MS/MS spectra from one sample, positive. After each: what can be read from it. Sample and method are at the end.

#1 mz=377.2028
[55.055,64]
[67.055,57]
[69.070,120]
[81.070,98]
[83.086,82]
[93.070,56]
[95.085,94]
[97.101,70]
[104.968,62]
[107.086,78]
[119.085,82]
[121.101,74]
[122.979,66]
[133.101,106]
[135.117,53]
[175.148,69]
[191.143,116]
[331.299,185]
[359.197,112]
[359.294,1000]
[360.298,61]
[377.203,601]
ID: Fragments with one fitting formula: 135.117 C10H15+, 133.101 C10H13+, 121.101 C9H13+, 119.085 C9H11+, 107.086 C8H11+, 97.101 C7H13+, 95.085 C7H11+, 93.070 C7H9+, 83.086 C6H11+, 81.070 C6H9+, 69.070 C5H9+, 67.055 C5H7+, 55.055 C4H7+. Formula: undetermined. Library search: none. Elutes at 276 s.

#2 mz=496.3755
[86.096,94] = C5H12N+
[104.107,1000] = C5H14NO+
[125.000,53] = C2H6O4P+
[184.073,132] = C5H15NO4P+
[496.376,170] = C25H55NO6P+ (precursor)
ID: Probably LPC O-17:0, C25H54NO6P, as [M+H]+. Estimated probability 0.80. Elutes at 276 s.

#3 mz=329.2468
[67.055,109] = C5H7+
[79.054,81] = C6H7+
[81.070,136] = C6H9+
[91.054,134] = C7H7+
[93.070,120] = C7H9+
[95.086,115] = C7H11+
[100.076,1000]
[101.079,89]
[105.070,100] = C8H9+
[107.085,82] = C8H11+
[117.070,201] = C9H9+
[118.086,84]
[119.085,115] = C9H11+
[121.101,71] = C9H13+
[131.086,218] = C10H11+
[133.101,110] = C10H13+
[145.101,151] = C11H13+
[159.117,115] = C12H15+
[173.132,138] = C13H17+
[187.148,80] = C14H19+
[201.164,67] = C15H21+
[329.247,486] = C22H33O2+ (precursor)
ID: Composition C22H33O2+; not identified further. Estimated probability 1.00. Elutes at 276 s.

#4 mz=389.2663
[67.055,28] = C5H7+
[69.070,23] = C5H9+
[74.060,14]
[79.054,25] = C6H7+
[81.070,42] = C6H9+
[86.060,30]
[89.060,110]
[91.054,24] = C7H7+
[93.070,33] = C7H9+
[95.086,30] = C7H11+
[102.055,27]
[107.085,29] = C8H11+
[119.086,26] = C9H11+
[120.065,53]
[121.101,26] = C9H13+
[131.085,27] = C10H11+
[133.086,65]
[133.101,14] = C10H13+
[147.117,27] = C11H15+
[177.112,30]
[371.260,78]
[389.267,1000] = C24H37O4+ (precursor)
ID: Best ion formula, uncertain: C24H37O4+. A better scan would help confirm this. Estimated probability 0.73. Elutes at 277 s.

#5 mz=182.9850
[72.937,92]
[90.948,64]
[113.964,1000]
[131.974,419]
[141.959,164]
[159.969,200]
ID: Likely inorganic or metal-containing ion. Estimated probability 0.80. Elutes at 277 s.

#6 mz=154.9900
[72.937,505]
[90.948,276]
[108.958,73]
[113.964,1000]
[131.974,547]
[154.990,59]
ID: Likely inorganic or metal-containing ion. Estimated probability 0.80. Elutes at 278 s.

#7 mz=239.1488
[73.029,215] = C3H5O2+
[87.044,47] = C4H7O2+
[89.060,1000] = C4H9O2+
[133.086,422] = C6H13O3+
[195.122,129] = C8H19O5+ loss of C2H4O
[239.149,63] = C10H23O6+ (precursor)
ID: Likely pentaethylene glycol, OCCOCCOCCOCCOCCO (C10H22O6, [M+H]+). Estimated probability 0.88. Elutes at 279 s.
Ranked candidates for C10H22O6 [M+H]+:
  88% pentaethylene glycol, OCCOCCOCCOCCOCCO
  12% none of these

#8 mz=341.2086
[81.070,80] = C6H9+
[85.065,44] = C5H9O+
[95.085,71] = C7H11+
[105.070,35] = C8H9+
[107.086,46] = C8H11+
[109.101,62] = C8H13+
[119.086,35] = C9H11+
[121.101,45] = C9H13+
[133.101,41] = C10H13+
[135.117,55] = C10H15+
[145.101,43] = C11H13+
[147.117,48] = C11H15+
[149.133,37] = C11H17+
[159.117,52] = C12H15+
[161.132,42] = C12H17+
[187.148,49] = C14H19+
[189.164,34] = C14H21+
[199.147,34] = C15H19+
[213.164,80] = C16H21+
[227.180,53] = C17H23+
[323.273,327]
[341.209,1000] = C20H30NaO3+ (precursor)
ID: Composition C20H30NaO3+; not identified further. Another ion of the same compound would help confirm this. Estimated probability 0.94. Elutes at 279 s.

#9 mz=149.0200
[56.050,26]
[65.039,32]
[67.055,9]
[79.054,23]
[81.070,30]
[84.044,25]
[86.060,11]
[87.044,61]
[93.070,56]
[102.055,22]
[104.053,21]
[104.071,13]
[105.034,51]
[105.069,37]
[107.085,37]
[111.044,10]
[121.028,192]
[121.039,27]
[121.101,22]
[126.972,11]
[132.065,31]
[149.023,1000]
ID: Fragments with one fitting formula: 65.039 C5H5+. Formula: undetermined. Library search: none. Elutes at 280 s.

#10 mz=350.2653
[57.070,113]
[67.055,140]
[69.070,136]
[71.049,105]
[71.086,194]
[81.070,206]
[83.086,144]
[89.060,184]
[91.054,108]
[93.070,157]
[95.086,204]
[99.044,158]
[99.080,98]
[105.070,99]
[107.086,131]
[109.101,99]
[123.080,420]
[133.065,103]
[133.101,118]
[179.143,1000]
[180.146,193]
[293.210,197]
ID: Fragments with one fitting formula: 133.101 C10H13+, 123.080 C8H11O+, 109.101 C8H13+, 107.086 C8H11+, 105.070 C8H9+, 99.080 C6H11O+, 99.044 C5H7O2+, 95.086 C7H11+, 93.070 C7H9+, 91.054 C7H7+, 89.060 C4H9O2+, 83.086 C6H11+, 81.070 C6H9+, 71.086 C5H11+, 71.049 C4H7O+, 69.070 C5H9+, 67.055 C5H7+, 57.070 C4H9+. Formula: undetermined. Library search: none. Elutes at 281 s.

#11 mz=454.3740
[57.070,242] = C4H9+
[59.050,102] = C3H7O+
[59.061,276]
[67.055,52] = C5H7+
[71.086,120] = C5H11+
[79.055,66] = C6H7+
[81.070,85] = C6H9+
[85.101,275] = C6H13+
[89.060,1000] = C4H9O2+
[93.070,63] = C7H9+
[95.086,76] = C7H11+
[97.101,71] = C7H13+
[101.071,75]
[104.107,187]
[105.070,54] = C8H9+
[107.086,78] = C8H11+
[133.086,598] = C6H13O3+
[137.097,55] = C9H13O+
[157.136,54]
[177.112,103] = C8H17O4+
[283.175,211] = C12H27O7+
[330.251,51]
ID: [M+NH4]+ of C23H48O7; a weak lead is CCCCCCCCCCCOCCOCCOCCOCCOCCOCCO or something close to it. Likely class: Organooxygen compounds. Estimated probability 0.62. Elutes at 281 s.
Ranked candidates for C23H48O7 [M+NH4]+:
  62% CCCCCCCCCCCOCCOCCOCCOCCOCCOCCO
  38% none of these

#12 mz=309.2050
[81.070,71] = C6H9+
[95.086,42] = C7H11+
[111.044,142] = C6H7O2+
[135.117,44] = C10H15+
[137.060,1000] = C8H9O2+
[147.117,50] = C11H15+
[161.096,56] = C11H13O+
[175.112,48] = C12H15O+
[203.179,80] = C15H23+
[231.174,132] = C16H23O+ loss of C2H6O3
[249.185,115] = C16H25O2+ loss of C2H4O2
[277.179,448] = C17H25O3+ loss of CH4O
[278.183,44]
[295.190,169] = C17H27O4+ loss of CH2
ID: Ion C18H29O4+, likely [M+H]+ of C18H28O4; structure open. Estimated probability 0.80. Elutes at 281 s.

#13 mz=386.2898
[69.070,543] = C5H9+
[80.948,168]
[81.070,543] = C6H9+
[86.060,968] = C4H8NO+
[87.044,806] = C4H7O2+
[89.060,192]
[93.070,150] = C7H9+
[95.085,379] = C7H11+
[101.096,147] = C6H13O+
[104.071,208] = C4H10NO2+
[104.107,207] = C5H14NO+
[107.085,135] = C8H11+
[109.101,150] = C8H13+
[119.085,185] = C9H11+
[133.086,164]
[137.060,348] = C8H9O2+
[213.163,143]
[277.180,1000]
[295.189,209]
[340.286,171] = C20H38NO3+ loss of CH2O2
[357.240,832]
[367.335,213]
ID: Ion C21H40NO5+, likely [M+H]+ of C21H39NO5; structure open. Estimated probability 0.80. Elutes at 283 s.
Ranked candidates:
  15% O=C(O)CCCCCCCCCCCCCCCC(=O)NCCCC(=O)O as [M+H]+ (in silico)
  7% Carboprost, CCCCCC(C)(O)C=CC1C(O)CC(O)C1CC=CCCCC(=O)O as [M+NH4]+
  78% none of these

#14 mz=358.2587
[81.070,54] = C6H9+
[93.070,46] = C7H9+
[95.086,51] = C7H11+
[111.044,79] = C6H7O2+
[121.101,42] = C9H13+
[135.117,47] = C10H15+
[137.060,509] = C8H9O2+
[203.179,61]
[231.175,110] = C16H23O+
[249.185,106] = C16H25O2+
[277.179,1000] = C17H25O3+ loss of C2H11NO2
[278.183,101]
[295.190,373] = C17H27O4+ loss of C2H9NO
[309.205,69] = C18H29O4+ loss of CH7NO
ID: Ion C19H36NO5+, likely [M+NH4]+ of C19H32O5; structure open. Estimated probability 0.83. Elutes at 283 s.
Ranked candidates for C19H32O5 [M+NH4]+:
  46% COC(=O)CCCCCCCCCCC1(OC)OC(=O)C(C)=C1C
  4% COC1(OC)CC(=O)C(CCCCCCCCCCO)=C(C)C1=O
  50% none of these

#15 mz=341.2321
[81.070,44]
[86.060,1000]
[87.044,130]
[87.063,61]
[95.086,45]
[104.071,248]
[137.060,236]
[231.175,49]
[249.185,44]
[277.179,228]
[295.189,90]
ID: Best ion formula, uncertain: C19H33O5+. A better scan would help confirm this. Elutes at 283 s.

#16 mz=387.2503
[60.045,42]
[67.054,16] = C5H7+
[69.070,42] = C5H9+
[80.948,17]
[81.070,24] = C6H9+
[86.060,13]
[87.044,19] = C4H7O2+
[89.060,160]
[93.070,13] = C7H9+
[95.086,44] = C7H11+
[104.107,37]
[106.050,17]
[107.086,13] = C8H11+
[120.003,24]
[133.086,99]
[133.101,26] = C10H13+
[145.101,13] = C11H13+
[177.113,27]
[357.240,137] = C21H34NaO3+ loss of CH2O
[368.338,14]
[371.229,23]
[387.251,1000] = C22H36NaO4+ (precursor)
ID: Best ion formula, uncertain: C22H36NaO4+. Estimated probability 0.86. Elutes at 284 s.

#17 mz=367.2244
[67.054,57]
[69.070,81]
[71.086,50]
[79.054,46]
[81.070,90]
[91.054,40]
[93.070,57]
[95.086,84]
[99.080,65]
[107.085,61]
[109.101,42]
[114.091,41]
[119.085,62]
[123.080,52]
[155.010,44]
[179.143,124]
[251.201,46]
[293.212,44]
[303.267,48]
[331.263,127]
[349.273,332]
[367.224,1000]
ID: Fragments with one fitting formula: 123.080 C8H11O+, 119.085 C9H11+, 109.101 C8H13+, 107.085 C8H11+, 99.080 C6H11O+, 95.086 C7H11+, 93.070 C7H9+, 91.054 C7H7+, 81.070 C6H9+, 79.054 C6H7+, 71.086 C5H11+, 69.070 C5H9+, 67.054 C5H7+. Formula: undetermined. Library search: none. Elutes at 285 s.

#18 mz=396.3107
[55.055,281] = C4H7+
[57.070,300] = C4H9+
[67.055,280] = C5H7+
[69.070,1000] = C5H9+
[71.086,299] = C5H11+
[80.948,164]
[81.070,509] = C6H9+
[91.054,293] = C7H7+
[93.070,409] = C7H9+
[95.085,498] = C7H11+
[101.096,536] = C6H13O+
[105.070,418] = C8H9+
[109.101,301] = C8H13+
[113.000,740]
[119.085,369] = C9H11+
[121.101,356] = C9H13+
[123.081,142] = C8H11O+
[131.085,407] = C10H11+
[133.102,267] = C10H13+
[135.117,155] = C10H15+
[145.101,161] = C11H13+
[179.143,167] = C12H19O+
ID: Ion C23H42NO4+, likely [M+NH4]+ of C23H38O4; structure open. Estimated probability 0.75. Elutes at 286 s.

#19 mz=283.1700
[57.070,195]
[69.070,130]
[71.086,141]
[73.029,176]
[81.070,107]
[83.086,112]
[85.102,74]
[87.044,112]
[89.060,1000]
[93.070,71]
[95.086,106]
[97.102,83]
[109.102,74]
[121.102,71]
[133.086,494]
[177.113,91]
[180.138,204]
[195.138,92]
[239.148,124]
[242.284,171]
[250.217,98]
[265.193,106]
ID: Fragments with one fitting formula: 133.086 C6H13O3+, 121.102 C9H13+, 109.102 C8H13+, 97.102 C7H13+, 95.086 C7H11+, 93.070 C7H9+, 89.060 C4H9O2+, 87.044 C4H7O2+, 85.102 C6H13+, 83.086 C6H11+, 81.070 C6H9+, 73.029 C3H5O2+, 71.086 C5H11+, 69.070 C5H9+, 57.070 C4H9+. Formula: undetermined. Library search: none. Elutes at 286 s.

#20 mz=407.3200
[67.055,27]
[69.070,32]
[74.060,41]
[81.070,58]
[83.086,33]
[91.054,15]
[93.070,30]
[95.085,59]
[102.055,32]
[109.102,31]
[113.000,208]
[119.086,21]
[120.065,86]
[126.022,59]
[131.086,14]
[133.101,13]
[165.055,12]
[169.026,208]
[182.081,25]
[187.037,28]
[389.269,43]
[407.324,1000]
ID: Fragments with one fitting formula: 133.101 C10H13+, 131.086 C10H11+, 120.065 C4H10NO3+, 119.086 C9H11+, 109.102 C8H13+, 102.055 C4H8NO2+, 95.085 C7H11+, 93.070 C7H9+, 91.054 C7H7+, 83.086 C6H11+, 81.070 C6H9+, 74.060 C3H8NO+, 69.070 C5H9+, 67.055 C5H7+. Formula: undetermined. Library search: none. Elutes at 286 s.

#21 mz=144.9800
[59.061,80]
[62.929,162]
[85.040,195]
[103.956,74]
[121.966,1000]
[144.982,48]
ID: Formula: undetermined. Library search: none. Elutes at 287 s.

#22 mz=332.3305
[58.066,187] = C3H8N+
[67.055,68] = C5H7+
[69.070,39] = C5H9+
[79.054,43] = C6H7+
[81.070,91] = C6H9+
[91.054,594] = C7H7+
[93.070,72] = C7H9+
[95.086,57] = C7H11+
[105.070,71] = C8H9+
[107.085,55] = C8H11+
[117.070,39] = C9H9+
[119.086,79] = C9H11+
[121.101,38] = C9H13+
[131.086,65] = C10H11+
[133.101,54] = C10H13+
[135.117,30] = C10H15+
[145.101,46] = C11H13+
[149.097,27]
[189.164,36] = C14H21+
[240.268,292] = C16H34N+ loss of C7H8
[301.214,32]
[332.331,1000] = C23H42N+ (precursor)
ID: Likely Benzyl-dimethyl-tetradecylammonium, CCCCCCCCCCCCCC[N+](C)(C)Cc1ccccc1 or a close isomer (C23H42N, [M]+). Estimated probability 0.79. Elutes at 287 s.
Ranked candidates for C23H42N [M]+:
  79% Benzyl-dimethyl-tetradecylammonium, CCCCCCCCCCCCCC[N+](C)(C)Cc1ccccc1
  21% none of these

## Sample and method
Source given for the study: environmental samples
Mass spectrometer: Q Exactive
Preparation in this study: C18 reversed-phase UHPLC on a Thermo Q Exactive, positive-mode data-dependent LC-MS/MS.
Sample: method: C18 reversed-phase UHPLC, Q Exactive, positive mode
Study: EMP 500 Metabolomics
